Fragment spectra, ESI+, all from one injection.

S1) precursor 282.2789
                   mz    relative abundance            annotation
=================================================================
               79.055                     5               C6H7+
               81.070                    36               C6H9+
               83.086                    56 C6H11+ loss of C12H25NO
               85.102                     9 C6H13+ loss of C12H23NO
               86.061                    11 C4H8NO+ loss of C14H28
               93.070                    19 C7H9+ loss of C11H27NO
               95.086                    42 C7H11+ loss of C11H25NO
               97.065                    18 C6H9O+ loss of C12H27N
               97.102                    58 C7H13+ loss of C11H23NO
              100.076                    21 C5H10NO+ loss of C13H26
              107.086                    18 C8H11+ loss of C10H25NO
              109.101                    26 C8H13+ loss of C10H23NO
              111.081                    18 C7H11O+ loss of C11H25N
              111.117                    25 C8H15+ loss of C10H21NO
              114.092                    25 C6H12NO+ loss of C12H24
              121.101                    34 C9H13+ loss of C9H23NO
              123.117                    12 C9H15+ loss of C9H21NO
              125.096                    13 C8H13O+ loss of C10H23N
              125.133                     7 C9H17+ loss of C9H19NO
              128.107                    11 C7H14NO+ loss of C11H22
              135.117                    37 C10H15+ loss of C8H21NO
              137.133                     8 C10H17+ loss of C8H19NO
              139.112                    10 C9H15O+ loss of C9H21N
              142.123                     6 C8H16NO+ loss of C10H20
              149.132                    28 C11H17+ loss of C7H19NO
              151.148                     6 C11H19+ loss of C7H17NO
              153.127                     5 C10H17O+ loss of C8H19N
              156.138                     4 C9H18NO+ loss of C9H18
              163.148                    17
              165.163                     6 C12H21+ loss of C6H15NO
              177.163                    12
              191.179                     9
              240.268                     5
              247.242                    52 C18H31+ loss of H2O + NH3
              265.253                    41 C18H33O+ loss of NH3
              282.279                   100           precursor
Call: Tentatively the lipid FA 18:1 amide (C18H35NO, [M+H]+). Retention time: 8.4 min.

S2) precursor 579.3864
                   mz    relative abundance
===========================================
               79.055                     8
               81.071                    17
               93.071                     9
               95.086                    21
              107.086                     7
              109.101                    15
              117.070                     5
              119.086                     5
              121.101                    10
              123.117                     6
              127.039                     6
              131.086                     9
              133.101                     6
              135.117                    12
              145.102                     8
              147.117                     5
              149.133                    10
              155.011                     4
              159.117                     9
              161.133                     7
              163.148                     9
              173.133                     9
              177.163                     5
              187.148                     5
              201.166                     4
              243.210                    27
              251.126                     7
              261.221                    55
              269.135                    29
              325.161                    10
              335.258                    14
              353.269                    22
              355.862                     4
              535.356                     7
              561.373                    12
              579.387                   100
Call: Small ions: 173.133 C13H17+, 163.148 C12H19+, 161.133 C12H17+, 159.117 C12H15+, 149.133 C11H17+, 147.117 C11H15+, 145.102 C11H13+, 135.117 C10H15+, 133.101 C10H13+, 131.086 C10H11+, 127.039 C6H7O3+, 123.117 C9H15+, 121.101 C9H13+, 119.086 C9H11+, 117.070 C9H9+, 109.101 C8H13+, 107.086 C8H11+, 95.086 C7H11+, 93.071 C7H9+. Formula: undetermined. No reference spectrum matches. Retention time: 8.3 min.

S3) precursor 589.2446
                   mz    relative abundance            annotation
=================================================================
              126.977                     1
              282.962                     2
              439.442                     1
              470.209                     1 C28H28N3O4+ loss of C7H5NO
              485.234                    12
              487.219                     2
              529.224                    14 C33H29N4O3+ loss of C2H4O2
              530.232                     3
              589.244                   100           precursor
Call: Best ion formula, uncertain: C35H33N4O5+. Retention time: 9.2 min.
Possible structures for C35H32N4O5 [M+H]+ (probability): 0.27 C=CC1=C(C)c2cc3[nH]c(c(C=CC(=O)O)c3C)c3c4nc(cc5[nH]c(cc1n2)c(C)c5CC)C(C)=C4C(=O)C3C(=O)OC; 0.73 other

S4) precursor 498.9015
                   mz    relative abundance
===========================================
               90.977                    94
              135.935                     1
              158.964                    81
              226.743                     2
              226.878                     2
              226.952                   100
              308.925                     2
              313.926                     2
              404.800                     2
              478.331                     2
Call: Reads as salt cluster ion (C7H3O10F6Na6+). Retention time: 9.2 min.

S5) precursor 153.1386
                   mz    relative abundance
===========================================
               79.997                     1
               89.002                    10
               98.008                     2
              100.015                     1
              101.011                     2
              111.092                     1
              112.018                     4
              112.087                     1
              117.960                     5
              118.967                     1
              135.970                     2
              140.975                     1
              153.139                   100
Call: Small ions: 111.092 C6H11N2+. Formula: undetermined. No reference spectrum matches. Retention time: 9.0 min.

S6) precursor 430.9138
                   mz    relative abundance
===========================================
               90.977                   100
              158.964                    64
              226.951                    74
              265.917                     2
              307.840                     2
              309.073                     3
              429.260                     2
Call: Reads as salt cluster ion (C6H6O12Na7+). Retention time: 8.1 min.

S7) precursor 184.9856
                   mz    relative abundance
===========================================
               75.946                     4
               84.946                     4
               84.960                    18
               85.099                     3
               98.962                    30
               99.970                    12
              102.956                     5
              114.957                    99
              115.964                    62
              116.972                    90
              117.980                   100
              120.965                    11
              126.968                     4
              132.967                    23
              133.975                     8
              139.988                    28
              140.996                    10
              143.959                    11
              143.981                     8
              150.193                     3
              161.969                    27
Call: Reads as inorganic or metal-containing ion. Retention time: 8.8 min.

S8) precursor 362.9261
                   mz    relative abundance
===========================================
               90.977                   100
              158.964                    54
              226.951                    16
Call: Reads as salt cluster ion (C5H5O10Na6+). Retention time: 9.5 min.

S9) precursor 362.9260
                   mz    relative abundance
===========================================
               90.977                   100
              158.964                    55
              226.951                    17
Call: Reads as salt cluster ion (C5H5O10Na6+). Retention time: 9.3 min.

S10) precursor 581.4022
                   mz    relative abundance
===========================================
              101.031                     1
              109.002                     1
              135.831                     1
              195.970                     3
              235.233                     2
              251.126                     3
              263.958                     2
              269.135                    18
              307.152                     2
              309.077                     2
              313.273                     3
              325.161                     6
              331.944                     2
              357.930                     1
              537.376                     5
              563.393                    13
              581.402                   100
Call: Composition C31H58NaO8+; not identified further. Retention time: 9.1 min.

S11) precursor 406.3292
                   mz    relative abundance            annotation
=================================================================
              149.060                     6
              177.055                     4
              183.927                     4
              193.957                     4
              209.081                    15
              241.830                     5
              360.323                    99 C22H43NNaO+ loss of CH2O2
              406.329                   100           precursor
Call: Best ion formula, uncertain: C23H45NNaO3+. A better scan would help confirm this. Retention time: 9.5 min.
Possible structures for C23H45NO3 [M+Na]+ (probability): 0.16 Serinolamide A, CCCCCCCCCCCCCC=CCCC(=O)N(C)C(CO)COC; 0.03 11-(dodecanoylamino)undecanoic acid, CCCCCCCCCCCC(=O)NCCCCCCCCCCC(=O)O; 0.81 other

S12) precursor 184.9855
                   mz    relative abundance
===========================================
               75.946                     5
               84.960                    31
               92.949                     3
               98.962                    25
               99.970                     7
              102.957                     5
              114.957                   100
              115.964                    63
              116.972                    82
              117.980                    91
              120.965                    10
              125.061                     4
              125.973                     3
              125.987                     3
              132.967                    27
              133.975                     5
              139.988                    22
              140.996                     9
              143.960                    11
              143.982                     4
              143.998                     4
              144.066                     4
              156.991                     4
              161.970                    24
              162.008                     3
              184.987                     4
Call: Reads as inorganic or metal-containing ion. Retention time: 8.4 min.

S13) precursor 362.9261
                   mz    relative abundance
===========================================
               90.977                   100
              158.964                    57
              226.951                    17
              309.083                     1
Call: Reads as salt cluster ion (C5H5O10Na6+). Retention time: 8.9 min.

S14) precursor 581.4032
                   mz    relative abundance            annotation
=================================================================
              138.121                     2
              225.110                     2         C10H18NaO4+
              251.126                     4         C12H20NaO4+
              269.136                    18         C12H22NaO5+
              309.068                     4
              313.274                     4           C19H37O3+
              325.164                    11         C15H26NaO6+
              411.392                     2
              426.987                     2
              479.204                     2
              537.374                     4
              563.390                     7
              581.402                   100           precursor
Call: Best ion formula, uncertain: C31H58NaO8+. Retention time: 8.7 min.

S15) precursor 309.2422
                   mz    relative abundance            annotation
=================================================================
               79.055                    19               C6H7+
               81.070                    25               C6H9+
               83.050                     5              C5H7O+
               83.086                     7              C6H11+
               91.055                    12               C7H7+
               93.070                    37               C7H9+
               95.050                     3
               95.086                    24              C7H11+
               97.065                     7              C6H9O+
               97.102                     3
               99.081                    25             C6H11O+
              105.070                     9               C8H9+
              107.050                     4
              107.086                    24              C8H11+
              109.102                     8              C8H13+
              119.086                     9 C9H11+ loss of C10H22O3
              121.101                    26 C9H13+ loss of C10H20O3
              131.085                     4 C10H11+ loss of C9H22O3
              133.101                    12 C10H13+ loss of C9H20O3
              135.117                    38 C10H15+ loss of C9H18O3
              137.096                     4 C9H13O+ loss of C10H20O2
              141.091                     3
              145.101                     5 C11H13+ loss of C8H20O3
              147.117                     5 C11H15+ loss of C8H18O3
              149.133                    12 C11H17+ loss of C8H16O3
              151.112                    16 C10H15O+ loss of C9H18O2
              153.128                     4
              159.117                     5 C12H15+ loss of C7H18O3
              161.133                    11 C12H17+ loss of C7H16O3
              163.112                     6 C11H15O+ loss of C8H18O2
              179.143                   100 C12H19O+ loss of C7H14O2
              189.128                     4
              221.154                     3
              235.170                     4
              259.206                     4 C18H27O+ loss of CH6O2
              277.216                    38 C18H29O2+ loss of CH4O
Call: Likely the lipid FA 18:3;O methyl ester (C19H32O3, [M+H]+). Retention time: 8.0 min.

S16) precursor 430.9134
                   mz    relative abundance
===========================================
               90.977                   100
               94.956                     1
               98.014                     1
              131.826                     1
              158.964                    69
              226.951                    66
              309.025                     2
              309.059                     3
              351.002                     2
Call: Reads as salt cluster ion (C6H6O12Na7+). Retention time: 8.5 min.

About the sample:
Organism: Stachytarpheta cayennensis
Acquired on: Q Exactive
Extract: methanol-water (4:1)
Latitude and longitude as deposited: 21.64 N, 158.06 W
Method: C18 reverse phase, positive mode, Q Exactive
Material: plant
Dataset: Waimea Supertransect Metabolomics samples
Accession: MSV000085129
